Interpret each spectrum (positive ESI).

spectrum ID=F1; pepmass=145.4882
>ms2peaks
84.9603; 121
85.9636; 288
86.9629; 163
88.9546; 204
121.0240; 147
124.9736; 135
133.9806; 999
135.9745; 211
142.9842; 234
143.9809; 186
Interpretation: Reads as inorganic or metal-containing ion. A better scan would help confirm this. Confidence 0.61. Elutes at 246 s.

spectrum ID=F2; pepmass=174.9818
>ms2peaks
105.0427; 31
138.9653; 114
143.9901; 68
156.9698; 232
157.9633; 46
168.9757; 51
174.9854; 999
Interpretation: Reads as inorganic or metal-containing ion. A better scan would help confirm this. Confidence 0.78. Elutes at 249 s.

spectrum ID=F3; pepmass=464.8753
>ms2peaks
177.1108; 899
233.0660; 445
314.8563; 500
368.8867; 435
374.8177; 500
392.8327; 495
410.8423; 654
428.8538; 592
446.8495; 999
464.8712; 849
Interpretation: Precursor loses 2 H2O to 428.8538, 3 H2O to 410.8423. Elutes at 248 s.

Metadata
Organism or sample type: Homo sapiens
Mass spectrometer: maXis
Sample metadata: material: facial skin swab; clinical group: healthy; method: C18 reverse phase, ESI positive, maXis; extract: ethanol-water 1:1
Dataset: Shiseido skin samples
